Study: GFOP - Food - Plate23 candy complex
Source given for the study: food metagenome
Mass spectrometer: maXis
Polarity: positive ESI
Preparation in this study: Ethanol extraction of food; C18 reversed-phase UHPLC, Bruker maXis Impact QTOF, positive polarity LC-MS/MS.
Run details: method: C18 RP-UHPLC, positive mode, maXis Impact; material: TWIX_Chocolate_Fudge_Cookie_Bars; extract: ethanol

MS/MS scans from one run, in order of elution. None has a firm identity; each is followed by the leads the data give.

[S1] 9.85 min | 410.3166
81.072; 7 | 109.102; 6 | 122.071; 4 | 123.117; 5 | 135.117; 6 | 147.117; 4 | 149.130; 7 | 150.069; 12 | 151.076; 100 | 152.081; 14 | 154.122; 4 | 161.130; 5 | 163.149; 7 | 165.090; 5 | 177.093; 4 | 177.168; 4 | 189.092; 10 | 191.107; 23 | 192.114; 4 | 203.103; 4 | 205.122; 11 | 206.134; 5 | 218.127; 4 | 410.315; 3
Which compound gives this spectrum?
By mass alone: 135.117 C10H15+, 123.117 C9H15+, 109.102 C8H13+.

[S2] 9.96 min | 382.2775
126.038; 100 [C6H8NS+] | 127.040; 11 | 128.032; 5 | 382.278; 49 [precursor]
Annotation?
Likely formula C22H39NO2S ([M+H]+, ion C22H40NO2S+).
Possible structures for C22H39NO2S [M+H]+ (probability): CCCCCCCCCCCCCCCC(=O)OCCc1scnc1C (in silico) 0.23; something else 0.77

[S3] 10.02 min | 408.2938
86.096; 3 | 95.084; 3 | 99.027; 2 | 123.118; 4 | 126.037; 100 [C6H8NS+] | 127.036; 5 | 128.032; 4 | 135.120; 3 | 146.117; 6 [C7H16NO2+] | 151.075; 11 [C9H11O2+] | 189.088; 4 | 191.104; 3 | 191.179; 4 | 408.293; 69 [precursor]
Best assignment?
Likely formula C24H41NO2S ([M+H]+, ion C24H42NO2S+).

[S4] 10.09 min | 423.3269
81.071; 11 [C6H9+] | 93.070; 5 [C7H9+] | 95.087; 7 | 107.086; 8 [C8H11+] | 109.100; 9 | 119.086; 5 [C9H11+] | 121.101; 7 [C9H13+] | 123.117; 5 [C9H15+] | 135.118; 8 [C10H15+] | 136.088; 3 | 137.097; 7 [C9H13O+] | 137.133; 4 | 145.100; 3 | 147.114; 3 | 149.097; 6 [C10H13O+] | 149.133; 6 [C11H17+] | 164.083; 12 | 165.091; 100 [C10H13O2+] | 166.094; 12 | 173.134; 3 | 175.146; 3 | 177.088; 5 | 179.109; 3 | 189.091; 4 [C12H13O2+] | 191.107; 3 | 203.106; 12 [C13H15O2+] | 203.145; 3 | 204.112; 4 | 205.123; 15 [C13H17O2+] | 206.124; 3 | 216.112; 4 | 217.122; 3 | 219.139; 3 | 231.138; 5 [C15H19O2+] | 421.228; 4 | 423.330; 3 [precursor]
Identity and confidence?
Best ion formula, uncertain: C29H43O2+.
Possible structures (probability): Vatiquinone, CC(C)=CCCC(C)=CCCC(C)=CCCC(C)(O)CCC1=C(C)C(=O)C(C)=C(C)C1=O as [M+H-H2O]+ 0.07; CC(C=CC1C(C)CCCC1(C)C)=CC=CC1(C)CCc2c(C)c(O)c(C)c(C)c2O1 as [M+H]+ 0.06; CC(C)=CCCC(C)=CCCC(C)=CC=CC1(C)CCc2c(C)c(O)c(C)c(C)c2O1 as [M+H]+ (in silico) 0.04; something else 0.83

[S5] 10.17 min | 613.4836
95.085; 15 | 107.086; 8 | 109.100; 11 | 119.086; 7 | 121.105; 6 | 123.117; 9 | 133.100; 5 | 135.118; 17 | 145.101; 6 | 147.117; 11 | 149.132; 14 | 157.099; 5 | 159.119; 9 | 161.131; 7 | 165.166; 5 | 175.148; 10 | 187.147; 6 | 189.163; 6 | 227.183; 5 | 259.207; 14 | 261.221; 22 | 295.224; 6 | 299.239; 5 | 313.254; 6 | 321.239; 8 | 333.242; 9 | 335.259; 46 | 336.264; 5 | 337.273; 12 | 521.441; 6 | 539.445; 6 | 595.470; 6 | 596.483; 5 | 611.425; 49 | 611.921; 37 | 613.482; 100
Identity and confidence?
The ion is C39H65O5+. A better scan would help confirm this.

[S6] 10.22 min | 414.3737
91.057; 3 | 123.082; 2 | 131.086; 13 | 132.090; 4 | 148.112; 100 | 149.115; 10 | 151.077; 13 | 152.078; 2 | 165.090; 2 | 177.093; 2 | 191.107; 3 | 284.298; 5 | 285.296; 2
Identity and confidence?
Formula candidates: C28H48NO+, score 0.66. Top candidate: [M+H]+ of C28H47NO. If C28H48NO+: peaks explained: 148.112 C10H14N+, 131.086 C10H11+.

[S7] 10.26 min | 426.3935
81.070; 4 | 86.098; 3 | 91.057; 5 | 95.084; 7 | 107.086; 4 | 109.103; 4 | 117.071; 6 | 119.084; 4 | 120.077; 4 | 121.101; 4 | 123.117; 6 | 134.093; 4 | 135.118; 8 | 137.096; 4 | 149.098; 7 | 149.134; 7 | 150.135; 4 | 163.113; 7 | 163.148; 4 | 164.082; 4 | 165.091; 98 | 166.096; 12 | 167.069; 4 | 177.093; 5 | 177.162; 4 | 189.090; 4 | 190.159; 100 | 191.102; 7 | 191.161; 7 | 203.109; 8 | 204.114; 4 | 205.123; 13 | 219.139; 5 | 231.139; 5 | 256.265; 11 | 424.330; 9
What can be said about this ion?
By mass alone: 123.117 C9H15+. Formula candidates: C26H52NO3+, score 0.49.

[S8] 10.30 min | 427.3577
81.071; 4 [C6H9+] | 91.054; 6 [C7H7+] | 109.101; 5 [C8H13+] | 117.069; 5 [C9H9+] | 120.081; 4 | 131.086; 5 [C10H11+] | 135.115; 3 | 137.097; 9 [C9H13O+] | 137.132; 3 | 139.071; 3 | 147.091; 7 | 149.097; 11 [C10H13O+] | 151.074; 3 | 157.102; 3 | 159.113; 3 | 163.077; 5 | 163.111; 4 [C11H15O+] | 164.084; 4 | 165.055; 6 | 165.091; 100 [C10H13O2+] | 166.095; 16 | 167.068; 7 | 175.112; 5 [C12H15O+] | 177.093; 8 | 179.108; 3 | 190.160; 78 | 191.108; 11 [C12H15O2+] | 191.160; 9 | 203.106; 5 [C13H15O2+] | 204.110; 3 | 205.083; 3 | 205.123; 12 [C13H17O2+] | 216.114; 3 | 219.142; 3 | 246.156; 3 | 256.264; 5
What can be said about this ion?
Likely formula C29H46O2 ([M+H]+, ion C29H47O2+). Likely class: Prenol lipids.
Possible structures for C29H46O2 [M+H]+ (probability): CC(C)=CCCC(C)=CCCC(C)CCCC1(C)CCc2c(C)c(O)c(C)c(C)c2O1 0.15; Cc1c(C)c2c(c(C)c1O)CCC(C)(CCCC(C)CC=CC(C)C=CCC(C)C)O2 0.12; C=CC(C(C)CCC=C(C)CCCC(C)C)C1(C)CCc2c(C)c(O)c(C)c(C)c2O1 0.04; CC(C)=CCCC(C)CCCC(C)=CCCC1(C)CCc2c(C)c(O)c(C)c(C)c2O1 (in silico) 0.04; something else 0.65
